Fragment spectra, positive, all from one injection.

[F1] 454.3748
437.348; 17 (C23H49O7+) / 283.175; 29 (C12H27O7+) / 243.232; 5 (C15H31O2+) / 177.112; 18 (C8H17O4+) / 134.089; 4 / 133.086; 60 (C6H13O3+) / 117.091; 5 (C6H13O2+) / 89.060; 100 (C4H9O2+) / 87.044; 4 (C4H7O2+) / 85.101; 18 (C6H13+)
Assignment: Tentatively CCCCCCCCCCCOCCOCCOCCOCCOCCOCCO or a related isomer (C23H48O7, [M+NH4]+). Likely class: Organooxygen compounds. RT = 2.4 min.
Structure candidates for C23H48O7 [M+NH4]+, most likely first: CCCCCCCCCCCOCCOCCOCCOCCOCCOCCO 0.66; other 0.34

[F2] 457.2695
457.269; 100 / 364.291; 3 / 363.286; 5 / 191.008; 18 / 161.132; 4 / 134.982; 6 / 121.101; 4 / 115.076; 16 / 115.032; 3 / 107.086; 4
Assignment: Fragments with one fitting formula: 161.132 C12H17+, 121.101 C9H13+, 107.086 C8H11+. RT = 2.2 min

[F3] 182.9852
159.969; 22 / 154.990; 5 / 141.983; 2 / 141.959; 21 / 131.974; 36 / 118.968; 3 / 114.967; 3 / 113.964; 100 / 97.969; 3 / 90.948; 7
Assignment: Likely inorganic or metal-containing ion. RT = 2.2 min

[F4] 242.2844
242.284; 100 (C16H36N+ precursor) / 86.105; 1 / 85.101; 14 (C6H13+)
Assignment: Ion formula C16H36N+; adduct and structure open. Likely class: Organonitrogen compounds. RT = 2.3 min

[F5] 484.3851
468.360; 4 / 467.359; 22 (C24H51O8+) / 327.201; 8 (C14H31O8+) / 229.217; 4 / 177.112; 22 (C8H17O4+) / 133.086; 76 (C6H13O3+) / 117.091; 5 (C6H13O2+) / 91.927; 6 / 89.060; 100 (C4H9O2+) / 85.101; 33 (C6H13+)
Assignment: Tentatively CCCCCCCCCCOCCOCCOCCOCCOCCOCCOCCO or a related isomer (C24H50O8, [M+NH4]+). Likely class: Organooxygen compounds. RT = 2.2 min.
Structure candidates for C24H50O8 [M+NH4]+, most likely first: CCCCCCCCCCOCCOCCOCCOCCOCCOCCOCCO 0.38; other 0.62

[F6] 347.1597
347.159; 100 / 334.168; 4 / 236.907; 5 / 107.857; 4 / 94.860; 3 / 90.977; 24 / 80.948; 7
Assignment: Best ion formula, uncertain: C18H23N2O5+. This ion alone may not settle the call. RT = 2.2 min

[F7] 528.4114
511.385; 17 (C26H55O9+) / 371.227; 7 (C16H35O9+) / 273.241; 4 / 177.112; 21 (C8H17O4+) / 133.086; 74 (C6H13O3+) / 117.091; 5 (C6H13O2+) / 99.117; 4 (C7H15+) / 89.060; 100 (C4H9O2+) / 85.101; 44 (C6H13+) / 83.086; 12 (C6H11+)
Assignment: Tentatively CCCCCCCCCCOCCOCCOCCOCCOCCOCCOCCOCCO or a related isomer (C26H54O9, [M+NH4]+). Likely class: Organooxygen compounds. RT = 2.2 min.
Structure candidates for C26H54O9 [M+NH4]+, most likely first: CCCCCCCCCCOCCOCCOCCOCCOCCOCCOCCOCCO 0.40; other 0.60

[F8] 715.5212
508.172; 4 / 447.346; 4 / 308.293; 7 / 306.278; 32 / 175.133; 36 (C9H19O3+) / 117.091; 100 (C6H13O2+) / 115.076; 22 (C6H11O2+) / 99.080; 7 (C6H11O+) / 97.066; 4 (C6H9O+) / 91.928; 5
Assignment: Tentatively PPG (12), CC(O)COC(C)COC(C)COC(C)COC(C)COC(C)COC(C)COC(C)COC(C)COC(C)COC(C)COC(C)CO (C36H74O13, [M+H]+). Likely class: Organooxygen compounds. RT = 2.1 min.
Structure candidates for C36H74O13 [M+H]+, most likely first: PPG (12), CC(O)COC(C)COC(C)COC(C)COC(C)COC(C)COC(C)COC(C)COC(C)COC(C)COC(C)COC(C)CO 0.66; other 0.34

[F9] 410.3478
394.325; 8 / 393.322; 23 (C21H45O6+) / 239.149; 51 (C10H23O6+) / 177.112; 15 / 169.026; 18 / 134.090; 7 / 133.086; 64 / 113.000; 20 / 89.060; 100 / 85.101; 18 (C6H13+)
Assignment: Tentatively 2-[2-[2-[2-(2-undecoxyethoxy)ethoxy]ethoxy]ethoxy]ethanol, CCCCCCCCCCCOCCOCCOCCOCCOCCO or a related isomer (C21H44O6, [M+NH4]+). Likely class: Organooxygen compounds. RT = 2.4 min.
Structure candidates for C21H44O6 [M+NH4]+, most likely first: 2-[2-[2-[2-(2-undecoxyethoxy)ethoxy]ethoxy]ethoxy]ethanol, CCCCCCCCCCCOCCOCCOCCOCCOCCO 0.65; CC(C)CCCCCCCCOCCOCCOCCOCCOCCO 0.05; other 0.30

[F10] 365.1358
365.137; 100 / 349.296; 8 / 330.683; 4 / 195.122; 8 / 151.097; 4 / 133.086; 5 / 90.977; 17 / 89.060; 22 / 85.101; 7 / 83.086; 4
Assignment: Best ion formula, uncertain: C20H22NaO5+. This ion alone may not settle the call. RT = 2.3 min

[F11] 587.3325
587.332; 100 (C28H53NaO9P+ precursor) / 444.251; 12 / 443.255; 68 / 425.243; 11 (C21H39NaO5P+) / 321.071; 40 / 247.034; 35 (C7H13NaO6P+) / 193.086; 11 (C11H13O3+) / 176.992; 85 (C3H7NaO5P+) / 145.086; 76 (C7H13O3+) / 89.060; 11 (C4H9O2+)
Assignment: Best ion formula, uncertain: C28H53NaO9P+. RT = 2.2 min

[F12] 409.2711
170.030; 4 / 169.026; 100 (C4H10O5P+) / 113.000; 74 (CH6O4P+) / 111.117; 4 (C8H15+) / 109.101; 3 / 97.101; 10 (C7H13+) / 95.086; 6 (C7H11+) / 85.101; 3 / 83.086; 8 (C6H11+) / 81.070; 4
Assignment: Best ion formula, uncertain: C20H42O6P+. RT = 2.2 min.
Structure candidates for C20H41O6P [M+H]+, most likely first: CCCCCCCCCCCCCCCC1OCC(COP(=O)(O)OC)O1 (in silico) 0.16; other 0.84

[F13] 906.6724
307.006; 8 / 291.213; 6 (C22H27+) / 239.983; 6 (CH6NO13+) / 203.203; 6 / 175.133; 48 (C9H19O3+) / 117.091; 100 (C6H13O2+) / 115.075; 29 (C6H11O2+) / 104.090; 6 / 99.081; 6 (C6H11O+) / 87.044; 6 (C4H7O2+)
Assignment: [M+NH4]+ of C45H92O16, probably CC(O)COC(C)COC(C)COC(C)COC(C)COC(C)COC(C)COC(C)COC(C)COC(C)COC(C)COC(C)COC(C)COC(C)COC(C)CO. Likely class: Organooxygen compounds. RT = 2.4 min.
Structure candidates for C45H92O16 [M+NH4]+, most likely first: CC(O)COC(C)COC(C)COC(C)COC(C)COC(C)COC(C)COC(C)COC(C)COC(C)COC(C)COC(C)COC(C)COC(C)COC(C)CO 0.75; other 0.25

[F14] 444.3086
400.255; 13 / 399.251; 55 (C18H40O7P+) / 300.165; 12 / 299.161; 84 (C12H28O6P+) / 200.076; 7 / 199.073; 100 (C6H16O5P+) / 143.011; 13 (C2H8O5P+) / 101.096; 31 (C6H13O+) / 98.984; 9 (H4O4P+) / 83.086; 19 (C6H11+)
Assignment: Ion C20H47NO7P+, likely [M+NH4]+ of C20H43O7P; structure open. RT = 2.3 min.
Structure candidates for C20H43O7P [M+NH4]+, most likely first: CCCCCCOCCOP(=O)(OCCOCCCC)OCCOCCCC (in silico) 0.10; other 0.90

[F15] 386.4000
386.400; 100 (C24H52NO2+ precursor) / 380.447; 1 / 247.247; 4 / 246.243; 16 (C14H32NO2+) / 228.233; 5 (C14H30NO+) / 109.101; 1 (C8H13+) / 106.086; 2 (C4H12NO2+) / 102.092; 1 (C5H12NO+) / 90.977; 1 / 88.076; 3 (C4H10NO+)
Assignment: Ion formula C24H52NO2+; adduct and structure open. RT = 2.3 min.
Structure candidates, most likely first: didecyl-bis(2-hydroxyethyl)azanium, CCCCCCCCCC[N+](CCO)(CCO)CCCCCCCCCC as [M]+ 0.26; Bis-(2-decyloxy-ethyl)-amine, CCCCCCCCCCOCCNCCOCCCCCCCCCC as [M+H]+ 0.07; other 0.67

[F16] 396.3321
380.308; 14 / 379.310; 82 / 239.149; 34 (C10H23O6+) / 177.112; 12 (C8H17O4+) / 169.027; 6 / 133.086; 61 (C6H13O3+) / 113.000; 4 / 89.060; 100 (C4H9O2+) / 85.101; 46 (C6H13+) / 83.086; 10 (C6H11+)
Assignment: Tentatively 2-[2-[2-[2-(2-decoxyethoxy)ethoxy]ethoxy]ethoxy]ethanol, CCCCCCCCCCOCCOCCOCCOCCOCCO or a related isomer (C20H42O6, [M+NH4]+). Likely class: Organooxygen compounds. RT = 2.2 min.
Structure candidates for C20H42O6 [M+NH4]+, most likely first: 2-[2-[2-[2-(2-decoxyethoxy)ethoxy]ethoxy]ethoxy]ethanol, CCCCCCCCCCOCCOCCOCCOCCOCCO 0.32; CCCCC(C)CCCCOCCOCCOCCOCCOCCO 0.06; CCCCCCC(C)CCOCCOCCOCCOCCOCCO 0.05; CC(C)CCCCCCCOCCOCCOCCOCCOCCO 0.04; CCCCCC(C)CCCOCCOCCOCCOCCOCCO 0.04; other 0.49

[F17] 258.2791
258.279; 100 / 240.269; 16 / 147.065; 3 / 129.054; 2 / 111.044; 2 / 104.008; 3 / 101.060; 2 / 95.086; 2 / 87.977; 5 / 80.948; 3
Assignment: Ion C16H36NO+, likely [M+H]+ of C16H35NO; structure open. RT = 2.1 min

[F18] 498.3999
481.374; 13 (C25H53O8+) / 327.201; 17 (C14H31O8+) / 226.952; 12 / 177.112; 18 (C8H17O4+) / 155.011; 26 / 133.086; 67 (C6H13O3+) / 98.984; 16 / 90.977; 13 / 89.060; 100 (C4H9O2+) / 85.101; 17 (C6H13+)
Assignment: Tentatively CCCCCCCCCCCOCCOCCOCCOCCOCCOCCOCCO or a related isomer (C25H52O8, [M+NH4]+). Likely class: Organooxygen compounds. RT = 2.4 min.
Structure candidates for C25H52O8 [M+NH4]+, most likely first: CCCCCCCCCCCOCCOCCOCCOCCOCCOCCOCCO 0.54; other 0.46

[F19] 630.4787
613.453; 4 (C31H65O11+) / 447.346; 4 / 221.136; 3 / 177.113; 22 (C8H17O4+) / 133.086; 53 (C6H13O3+) / 131.070; 3 / 117.091; 7 (C6H13O2+) / 89.060; 100 (C4H9O2+) / 87.044; 10 (C4H7O2+) / 85.101; 16 (C6H13+)
Assignment: Tentatively CCCCCCCCCCCOCCOCCOCCOCCOCCOCCOCCOCCOCCOCCO or a related isomer (C31H64O11, [M+NH4]+). Likely class: Organooxygen compounds. RT = 2.4 min.
Structure candidates for C31H64O11 [M+NH4]+, most likely first: CCCCCCCCCCCOCCOCCOCCOCCOCCOCCOCCOCCOCCOCCO 0.58; other 0.42

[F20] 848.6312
447.350; 8 / 291.215; 3 / 233.175; 16 (C12H25O4+) / 175.133; 43 (C9H19O3+) / 118.094; 5 / 117.091; 100 (C6H13O2+) / 115.076; 19 (C6H11O2+) / 101.096; 5 (C6H13O+) / 99.081; 6 (C6H11O+) / 87.044; 3
Assignment: [M+NH4]+ of C42H86O15, probably CC(O)COC(C)COC(C)COC(C)COC(C)COC(C)COC(C)COC(C)COC(C)COC(C)COC(C)COC(C)COC(C)COC(C)CO. RT = 2.3 min.
Structure candidates for C42H86O15 [M+NH4]+, most likely first: CC(O)COC(C)COC(C)COC(C)COC(C)COC(C)COC(C)COC(C)COC(C)COC(C)COC(C)COC(C)COC(C)COC(C)CO 0.78; other 0.22

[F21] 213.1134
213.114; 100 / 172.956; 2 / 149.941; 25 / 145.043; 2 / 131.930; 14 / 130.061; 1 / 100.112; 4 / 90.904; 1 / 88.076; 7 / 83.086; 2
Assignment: Best ion formula, uncertain: C11H17O4+. This scan alone may not settle the call. RT = 2.3 min

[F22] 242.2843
242.284; 100 (C16H36N+ precursor) / 86.105; 1 / 85.101; 14 (C6H13+)
Assignment: Ion formula C16H36N+; adduct and structure open. Likely class: Organonitrogen compounds. RT = 2.2 min

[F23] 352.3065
336.283; 15 / 335.279; 69 (C18H39O5+) / 230.140; 48 / 195.123; 84 (C8H19O5+) / 158.964; 17 / 133.086; 54 / 90.977; 33 / 89.060; 100 / 85.101; 35 (C6H13+) / 80.948; 31
Assignment: Ion C18H42NO5+, likely [M+NH4]+ of C18H38O5; structure open. Likely class: Organooxygen compounds. This scan alone may not settle the call. RT = 2.2 min.
Structure candidates for C18H38O5 [M+NH4]+, most likely first: 2-[2-[2-(2-decoxyethoxy)ethoxy]ethoxy]ethanol, CCCCCCCCCCOCCOCCOCCOCCO 0.30; 2-[2-[2-[2-(8-methylnonoxy)ethoxy]ethoxy]ethoxy]ethanol, CC(C)CCCCCCCOCCOCCOCCOCCO 0.04; other 0.66

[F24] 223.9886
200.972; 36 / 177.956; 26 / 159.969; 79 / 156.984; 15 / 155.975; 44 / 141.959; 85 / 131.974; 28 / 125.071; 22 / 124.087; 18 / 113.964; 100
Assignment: Likely inorganic or metal-containing ion. RT = 2.4 min

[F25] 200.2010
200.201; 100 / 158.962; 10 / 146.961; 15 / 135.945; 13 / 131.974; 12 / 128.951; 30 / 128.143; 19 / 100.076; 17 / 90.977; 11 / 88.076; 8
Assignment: Ion C12H26NO+, likely [M+H]+ of C12H25NO; structure open. RT = 2.2 min

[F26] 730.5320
410.935; 5 / 306.278; 31 (C20H36NO+) / 233.175; 6 (C12H25O4+) / 175.133; 31 (C9H19O3+) / 147.014; 5 / 118.094; 4 / 117.091; 59 (C6H13O2+) / 115.075; 100 (C6H11O2+) / 97.065; 24 (C6H9O+) / 87.045; 5 (C4H7O2+)
Assignment: Best ion formula, uncertain: C36H76NO13+. RT = 2.2 min

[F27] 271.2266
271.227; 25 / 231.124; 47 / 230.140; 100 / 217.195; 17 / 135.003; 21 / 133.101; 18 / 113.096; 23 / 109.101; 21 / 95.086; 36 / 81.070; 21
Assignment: Best ion formula, uncertain: C16H31O3+. RT = 2.3 min

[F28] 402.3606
402.358; 27 (C23H48NO4+ precursor) / 301.165; 3 / 284.267; 21 / 283.263; 100 (C18H35O2+) / 201.078; 5 / 199.073; 3 / 101.096; 2 / 83.086; 2
Assignment: Tentatively 2-hexadecanoyloxyethyl-bis(2-hydroxyethyl)-methylazanium, CCCCCCCCCCCCCCCC(=O)OCC[N+](C)(CCO)CCO or a related isomer (C23H48NO4, [M]+). RT = 2.3 min.
Structure candidates, most likely first: 2-hexadecanoyloxyethyl-bis(2-hydroxyethyl)-methylazanium, CCCCCCCCCCCCCCCC(=O)OCC[N+](C)(CCO)CCO as [M]+ 0.69; 2-[2-[2-(methylamino)ethoxy]ethoxy]ethyl hexadecanoate, CCCCCCCCCCCCCCCC(=O)OCCOCCOCCNC as [M+H]+ 0.03; other 0.28

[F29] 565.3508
310.310; 7 / 282.278; 8 / 281.078; 16 (C10H18O7P+) / 211.037; 3 / 155.011; 12 (C3H8O5P+) / 146.090; 6 / 145.086; 100 (C7H13O3+) / 109.101; 3 / 95.086; 4 / 89.060; 3
Assignment: Best ion formula, uncertain: C28H54O9P+. RT = 2.2 min

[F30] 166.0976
166.098; 37 (C8H12N3O+ precursor) / 148.087; 7 (C8H10N3+) / 125.091; 6 / 125.082; 8 / 125.071; 9 (C6H9N2O+) / 124.087; 100 (C6H10N3+) / 120.081; 7 / 107.060; 4 (C6H7N2+) / 84.960; 25 / 83.061; 6 (C4H7N2+)
Assignment: Ion C8H12N3O+, likely [M+H]+ of C8H11N3O; structure open. RT = 2.2 min.
Structure candidates for C8H11N3O [M+H]+, most likely first: N-(2,4-diaminophenyl)acetamide, CC(=O)Nc1ccc(N)cc1N 0.05; CC(=O)Nc1cnc(C)nc1C (in silico) 0.05; N-(2,5-dimethylpyrimidin-4-yl)acetamide, CC(=O)Nc1nc(C)ncc1C (in silico) 0.03; other 0.87

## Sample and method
Instrument: Q Exactive
Method: C18 UHPLC, Q Exactive, positive mode
Run type: blank
Data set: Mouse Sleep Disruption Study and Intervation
Keywords: Sleep Disruption
